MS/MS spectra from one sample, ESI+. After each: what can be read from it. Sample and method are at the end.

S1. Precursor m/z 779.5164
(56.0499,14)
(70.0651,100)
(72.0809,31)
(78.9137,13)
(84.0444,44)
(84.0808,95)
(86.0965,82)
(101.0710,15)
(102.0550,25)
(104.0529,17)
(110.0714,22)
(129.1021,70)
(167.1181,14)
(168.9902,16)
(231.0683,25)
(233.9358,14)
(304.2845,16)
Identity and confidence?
Fragments with one fitting formula: 167.1181 C9H15N2O+, 129.1021 C6H13N2O+, 110.0714 C5H8N3+, 102.0550 C4H8NO2+, 101.0710 C4H9N2O+, 86.0965 C5H12N+, 84.0808 C5H10N+, 84.0444 C4H6NO+, 72.0809 C4H10N+, 70.0651 C4H8N+, 56.0499 C3H6N+. Possible markers: 110.0714 (histidine immonium), 86.0965 (leucine or isoleucine immonium), 84.0808 (lysine or pipecolate immonium). No confident formula. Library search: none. tR 11.4 min. Energy setting: 40.

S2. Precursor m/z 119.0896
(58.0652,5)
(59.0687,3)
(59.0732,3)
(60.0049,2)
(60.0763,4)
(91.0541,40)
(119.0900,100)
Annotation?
No confident formula. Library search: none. tR 11.8 min. Energy setting: 40.

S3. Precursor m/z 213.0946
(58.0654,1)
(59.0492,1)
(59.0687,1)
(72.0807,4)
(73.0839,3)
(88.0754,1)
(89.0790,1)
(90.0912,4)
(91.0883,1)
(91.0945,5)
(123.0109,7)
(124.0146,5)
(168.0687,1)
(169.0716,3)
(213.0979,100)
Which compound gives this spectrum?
Fragments with one fitting formula: 169.0716 C6H9N4O2+, 90.0912 C4H12NO+, 88.0754 C4H10NO+, 59.0492 C3H7O+, 58.0654 C3H8N+. No confident formula. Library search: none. The spectrum may be mixed. tR 11.8 min. Energy setting: 40.

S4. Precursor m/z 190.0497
(70.0651,4)
(98.0599,30)
(116.0704,54)
(121.0284,9) "C7H5O2+ loss of C3H3NO"
(149.0231,100) "C8H5O3+ loss of C2H3N"
Identity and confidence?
Best ion formula, uncertain: C10H8NO3+. The spectrum may be mixed. tR 11.7 min. Energy setting: 40.

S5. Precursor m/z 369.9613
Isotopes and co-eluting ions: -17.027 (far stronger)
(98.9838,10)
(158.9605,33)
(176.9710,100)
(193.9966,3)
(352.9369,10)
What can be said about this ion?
Likely inorganic or metal-containing ion. tR 11.7 min. Energy setting: 40.

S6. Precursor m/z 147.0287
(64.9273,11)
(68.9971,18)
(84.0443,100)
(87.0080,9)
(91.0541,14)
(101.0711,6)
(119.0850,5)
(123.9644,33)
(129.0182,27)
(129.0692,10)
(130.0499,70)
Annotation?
Best ion formula, uncertain: C5H7O5+. May be an in-source fragment. Much of the strong signal is not assigned to this ion. The spectrum may be mixed. tR 11.5 min. Energy setting: 40.

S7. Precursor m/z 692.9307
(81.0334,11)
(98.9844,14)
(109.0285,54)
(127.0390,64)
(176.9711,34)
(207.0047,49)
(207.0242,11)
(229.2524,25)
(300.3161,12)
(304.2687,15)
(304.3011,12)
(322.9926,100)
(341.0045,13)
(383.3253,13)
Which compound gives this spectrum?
Fragments with one fitting formula: 127.0390 C6H7O3+, 109.0285 C6H5O2+, 81.0334 C5H5O+. No confident formula. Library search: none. tR 11.5 min. Energy setting: 40.

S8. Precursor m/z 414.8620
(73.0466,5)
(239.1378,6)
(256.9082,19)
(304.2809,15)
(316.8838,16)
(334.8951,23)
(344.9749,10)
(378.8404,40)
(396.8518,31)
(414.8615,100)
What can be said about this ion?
Losses from the precursor: H2O to 396.8518, 2 H2O to 378.8404, HPO3 to 334.8951. No confident formula. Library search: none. tR 11.6 min. Energy setting: 40.

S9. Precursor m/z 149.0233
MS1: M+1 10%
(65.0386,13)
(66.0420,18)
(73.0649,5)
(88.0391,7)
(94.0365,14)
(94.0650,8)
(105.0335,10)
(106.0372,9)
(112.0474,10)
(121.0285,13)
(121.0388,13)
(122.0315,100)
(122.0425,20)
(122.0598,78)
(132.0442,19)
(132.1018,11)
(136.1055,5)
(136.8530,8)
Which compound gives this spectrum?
Best ion formula, uncertain: C8H5O3+. Much of the strong signal is not assigned to this ion. tR 11.6 min. Energy setting: 40.

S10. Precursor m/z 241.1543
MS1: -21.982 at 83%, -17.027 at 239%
(57.0700,6) "C4H9+"
(125.1072,68) "C7H13N2+"
(126.0905,12) "C7H12NO+"
(158.9608,32)
(171.1127,100) "C8H15N2O2+ loss of C4H6O"
(217.9523,14)
(234.9621,6)
(235.9622,44)
(241.1548,74) "C12H21N2O3+ (precursor)"
What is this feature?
Best ion formula, uncertain: C12H21N2O3+. tR 11.4 min. Energy setting: 40.

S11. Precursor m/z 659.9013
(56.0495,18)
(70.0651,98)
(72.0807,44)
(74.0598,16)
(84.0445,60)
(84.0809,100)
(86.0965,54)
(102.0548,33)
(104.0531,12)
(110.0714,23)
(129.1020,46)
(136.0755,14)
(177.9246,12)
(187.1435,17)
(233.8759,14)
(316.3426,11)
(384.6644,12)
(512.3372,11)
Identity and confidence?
Fragments with one fitting formula: 136.0755 C8H10NO+, 129.1020 C6H13N2O+, 110.0714 C5H8N3+, 102.0548 C4H8NO2+, 86.0965 C5H12N+, 84.0809 C5H10N+, 84.0445 C4H6NO+, 74.0598 C3H8NO+, 72.0807 C4H10N+, 70.0651 C4H8N+, 56.0495 C3H6N+. Possible markers: 110.0714 (histidine immonium), 86.0965 (leucine or isoleucine immonium), 84.0809 (lysine or pipecolate immonium). No confident formula. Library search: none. tR 11.4 min. Energy setting: 40.

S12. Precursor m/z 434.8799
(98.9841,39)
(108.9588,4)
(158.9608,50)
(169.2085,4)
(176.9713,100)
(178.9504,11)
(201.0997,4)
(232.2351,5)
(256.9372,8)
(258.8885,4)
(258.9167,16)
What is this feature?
Likely inorganic or metal-containing ion. tR 11.8 min. Energy setting: 40.

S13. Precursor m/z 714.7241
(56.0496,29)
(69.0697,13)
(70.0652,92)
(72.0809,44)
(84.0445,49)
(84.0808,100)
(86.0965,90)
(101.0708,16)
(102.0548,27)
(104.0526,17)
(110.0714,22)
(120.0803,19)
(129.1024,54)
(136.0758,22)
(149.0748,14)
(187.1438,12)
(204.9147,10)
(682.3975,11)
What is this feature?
Fragments with one fitting formula: 136.0758 C8H10NO+, 129.1024 C6H13N2O+, 120.0803 C8H10N+, 110.0714 C5H8N3+, 102.0548 C4H8NO2+, 101.0708 C4H9N2O+, 86.0965 C5H12N+, 84.0808 C5H10N+, 84.0445 C4H6NO+, 72.0809 C4H10N+, 70.0652 C4H8N+, 69.0697 C5H9+, 56.0496 C3H6N+. Possible markers: 136.0758 (tyrosine immonium), 120.0803 (phenylalanine immonium), 110.0714 (histidine immonium). No confident formula. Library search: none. The spectrum may be mixed. tR 11.4 min. Energy setting: 40.

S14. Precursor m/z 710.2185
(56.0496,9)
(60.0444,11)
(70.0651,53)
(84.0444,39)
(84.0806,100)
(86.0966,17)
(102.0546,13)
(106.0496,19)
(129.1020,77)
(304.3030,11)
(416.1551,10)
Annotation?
Fragments with one fitting formula: 129.1020 C6H13N2O+, 106.0496 C3H8NO3+, 102.0546 C4H8NO2+, 86.0966 C5H12N+, 84.0806 C5H10N+, 84.0444 C4H6NO+, 70.0651 C4H8N+, 60.0444 C2H6NO+, 56.0496 C3H6N+. Possible markers: 86.0966 (leucine or isoleucine immonium), 84.0806 (lysine or pipecolate immonium), 84.0444 (glutamate or glutamine fragment). Tentative formulas, best first: C34H36N3O14+ (94% of fragment height). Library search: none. tR 11.6 min. Energy setting: 40.

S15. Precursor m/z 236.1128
(57.0700,17) "C4H9+"
(107.0703,15) "C4H11O3+"
(159.0653,100) "C7H11O4+ loss of C2H7NO2"
(177.0547,15)
(200.9290,13)
(218.9404,72)
What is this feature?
[M+NH4]+ of C9H14O6; probably triacetin, CC(=O)OCC(COC(C)=O)OC(C)=O or a near isomer. tR 11.6 min. Energy setting: 40.
Possible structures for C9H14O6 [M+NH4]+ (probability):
0.39 triacetin, CC(=O)OCC(COC(C)=O)OC(C)=O
0.07 1,1-diacetyloxypropan-2-yl acetate, CC(=O)OC(C)C(OC(C)=O)OC(C)=O
0.54 none of these

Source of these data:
MS platform: Thermo Q Exactive HF-X Orbitrap
Study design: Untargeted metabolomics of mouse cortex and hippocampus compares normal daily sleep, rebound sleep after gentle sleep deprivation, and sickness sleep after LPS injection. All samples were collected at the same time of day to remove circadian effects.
Run type: pooled QC
Method: data-dependent MS/MS, positive mode
Sample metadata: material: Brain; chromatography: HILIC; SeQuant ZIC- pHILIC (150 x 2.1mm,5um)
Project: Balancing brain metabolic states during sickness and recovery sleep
